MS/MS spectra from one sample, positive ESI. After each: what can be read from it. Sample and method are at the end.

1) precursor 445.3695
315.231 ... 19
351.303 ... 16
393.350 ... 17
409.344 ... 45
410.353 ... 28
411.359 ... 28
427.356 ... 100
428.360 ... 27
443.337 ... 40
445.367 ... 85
Best ion formula, uncertain: C29H49O3+. (p = 0.81). Elutes at 335 s.
Peaks: 445.367 C29H49O3+ (precursor); 427.356 C29H47O2+; 409.344 C29H45O+; 351.303 C26H39+; 315.231 C21H31O2+
Possible structures for C29H48O3 [M+H]+ (probability): CCC(CCC(C)C1CCC2C1(C)CCC1C23C=CC2(CC(O)CCC12C)OO3)C(C)C (0.14); something else (0.86)

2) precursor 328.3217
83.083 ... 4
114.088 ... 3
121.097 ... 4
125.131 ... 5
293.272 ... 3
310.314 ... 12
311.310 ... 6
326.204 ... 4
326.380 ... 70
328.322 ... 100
Best ion formula, uncertain: C20H42NO2+. Elutes at 335 s.

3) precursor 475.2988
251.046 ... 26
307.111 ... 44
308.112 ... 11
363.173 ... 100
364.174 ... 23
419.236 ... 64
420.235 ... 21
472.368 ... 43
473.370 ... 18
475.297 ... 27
Tentatively bis(2,4-ditert-butylphenyl) hydrogen phosphate, CC(C)(C)c1ccc(OP(=O)(O)Oc2ccc(C(C)(C)C)cc2C(C)(C)C)c(C(C)(C)C)c1 (C28H43O4P, [M+H]+). (p = 0.57). Elutes at 331 s.
Peaks: 475.297 C28H44O4P+ (precursor); 419.236 C24H36O4P+; 363.173 C20H28O4P+; 307.111 C16H20O4P+
Possible structures for C28H43O4P [M+H]+ (probability): bis(2,4-ditert-butylphenyl) hydrogen phosphate, CC(C)(C)c1ccc(OP(=O)(O)Oc2ccc(C(C)(C)C)cc2C(C)(C)C)c(C(C)(C)C)c1 (0.57); bis(3,5-ditert-butylphenyl) hydrogen phosphate, CC(C)(C)c1cc(OP(=O)(O)Oc2cc(C(C)(C)C)cc(C(C)(C)C)c2)cc(C(C)(C)C)c1 (0.04); something else (0.39)

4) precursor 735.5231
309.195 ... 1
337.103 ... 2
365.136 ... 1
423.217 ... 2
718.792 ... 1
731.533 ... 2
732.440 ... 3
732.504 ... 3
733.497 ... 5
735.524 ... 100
Best ion formula, uncertain: C37H76NaO12+. This ion alone may not settle the call. Elutes at 326 s.

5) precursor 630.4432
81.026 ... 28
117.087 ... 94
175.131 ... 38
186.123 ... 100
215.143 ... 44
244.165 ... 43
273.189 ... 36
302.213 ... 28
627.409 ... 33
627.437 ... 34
Best ion formula, uncertain: C36H60N3O6+. The call may need more than this one scan. (p = 0.52). Elutes at 332 s.
Peaks: 302.213 C19H28NO2+; 244.165 C11H22N3O3+; 215.143 C15H19O+; 186.123 C8H16N3O2+

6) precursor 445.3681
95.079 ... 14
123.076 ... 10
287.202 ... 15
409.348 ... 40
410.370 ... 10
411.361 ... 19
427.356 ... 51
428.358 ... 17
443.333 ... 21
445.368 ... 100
Best ion formula, uncertain: C29H49O3+. Elutes at 336 s.

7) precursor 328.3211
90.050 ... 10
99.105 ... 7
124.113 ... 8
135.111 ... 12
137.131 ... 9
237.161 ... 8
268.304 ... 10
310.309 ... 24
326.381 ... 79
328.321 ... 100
Best ion formula, uncertain: C20H42NO2+. Elutes at 336 s.

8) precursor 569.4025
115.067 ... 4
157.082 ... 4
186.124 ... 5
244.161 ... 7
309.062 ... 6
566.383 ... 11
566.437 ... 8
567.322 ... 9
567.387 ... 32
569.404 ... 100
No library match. Formula: undetermined. Elutes at 320 s.

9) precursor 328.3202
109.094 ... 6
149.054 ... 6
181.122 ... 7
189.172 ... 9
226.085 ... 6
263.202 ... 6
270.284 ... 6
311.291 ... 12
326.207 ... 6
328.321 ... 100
Best ion formula, uncertain: C20H42NO2+. Elutes at 320 s.

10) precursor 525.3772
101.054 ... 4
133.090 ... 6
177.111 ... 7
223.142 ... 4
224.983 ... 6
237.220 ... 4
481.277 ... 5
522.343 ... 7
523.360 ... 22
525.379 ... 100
Best ion formula, uncertain: C28H54NaO7+. This scan alone may not settle the call. Elutes at 321 s.

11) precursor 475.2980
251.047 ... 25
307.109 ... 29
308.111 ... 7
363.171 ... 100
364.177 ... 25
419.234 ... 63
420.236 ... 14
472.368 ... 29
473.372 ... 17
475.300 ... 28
Tentatively bis(2,4-ditert-butylphenyl) hydrogen phosphate, CC(C)(C)c1ccc(OP(=O)(O)Oc2ccc(C(C)(C)C)cc2C(C)(C)C)c(C(C)(C)C)c1 (C28H43O4P, [M+H]+). Class: Organic phosphoric acids and derivatives. (p = 0.54). Elutes at 330 s.
Peaks: 475.300 C28H44O4P+ (precursor); 419.234 C24H36O4P+; 363.171 C20H28O4P+; 307.109 C16H20O4P+
Possible structures for C28H43O4P [M+H]+ (probability): bis(2,4-ditert-butylphenyl) hydrogen phosphate, CC(C)(C)c1ccc(OP(=O)(O)Oc2ccc(C(C)(C)C)cc2C(C)(C)C)c(C(C)(C)C)c1 (0.54); something else (0.46)

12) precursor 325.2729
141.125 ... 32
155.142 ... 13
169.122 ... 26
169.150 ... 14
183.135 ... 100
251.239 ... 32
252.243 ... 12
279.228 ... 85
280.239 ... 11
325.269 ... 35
Ion C20H37O3+, likely [M+H]+ of C20H36O3; structure open. Elutes at 322 s.

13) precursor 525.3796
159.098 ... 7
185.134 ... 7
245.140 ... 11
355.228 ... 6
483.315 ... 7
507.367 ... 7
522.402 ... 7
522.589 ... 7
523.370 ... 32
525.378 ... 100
Best ion formula, uncertain: C28H54NaO7+. This scan alone may not settle the call. Elutes at 321 s.

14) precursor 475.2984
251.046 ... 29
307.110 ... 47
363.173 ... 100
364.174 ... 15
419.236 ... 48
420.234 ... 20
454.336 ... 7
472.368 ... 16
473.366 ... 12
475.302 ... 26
Tentatively bis(2,4-ditert-butylphenyl) hydrogen phosphate, CC(C)(C)c1ccc(OP(=O)(O)Oc2ccc(C(C)(C)C)cc2C(C)(C)C)c(C(C)(C)C)c1 (C28H43O4P, [M+H]+). This scan alone may not settle the call. (p = 0.53). Elutes at 329 s.
Peaks: 419.236 C24H36O4P+; 363.173 C20H28O4P+; 307.110 C16H20O4P+
Possible structures for C28H43O4P [M+H]+ (probability): bis(2,4-ditert-butylphenyl) hydrogen phosphate, CC(C)(C)c1ccc(OP(=O)(O)Oc2ccc(C(C)(C)C)cc2C(C)(C)C)c(C(C)(C)C)c1 (0.53); bis(3,5-ditert-butylphenyl) hydrogen phosphate, CC(C)(C)c1cc(OP(=O)(O)Oc2cc(C(C)(C)C)cc(C(C)(C)C)c2)cc(C(C)(C)C)c1 (0.03); something else (0.44)

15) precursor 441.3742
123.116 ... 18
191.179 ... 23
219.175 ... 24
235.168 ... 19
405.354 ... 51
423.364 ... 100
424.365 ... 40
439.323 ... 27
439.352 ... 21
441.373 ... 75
Ion C30H49O2+, likely [M+H]+ of C30H48O2; structure open. (p = 0.85). Elutes at 329 s.
Peaks: 441.373 C30H49O2+ (precursor); 423.364 C30H47O+; 235.168 C15H23O2+; 219.175 C15H23O+; 191.179 C14H23+; 123.116 C9H15+
Possible structures (probability): Protopanaxatriol, CC(C)=CCCC(C)(O)C1CCC2(C)C1C(O)CC1C3(C)CCC(O)C(C)(C)C3C(O)CC12C as [M+H-2H2O]+ (0.15); CC1(C)CCC2(C)CCC3(C)C(=CC=C4C5(C)CC(O)C(O)C(C)(C)C5CCC43C)C2C1 as [M+H]+ (0.05); CC1(C)CCC2(C)CCC3(C)C(=CCC4C5(C)C(=O)CC(O)C(C)(C)C5CCC43C)C2C1 as [M+H]+ (0.03); something else (0.77)

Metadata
Species: Homo sapiens
Acquired on: maXis
Study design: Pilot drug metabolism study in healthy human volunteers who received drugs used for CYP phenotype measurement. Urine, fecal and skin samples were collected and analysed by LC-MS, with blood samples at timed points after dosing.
Sample: material: skin; clinical group: healthy
Study: DrugMetabolism
Keywords: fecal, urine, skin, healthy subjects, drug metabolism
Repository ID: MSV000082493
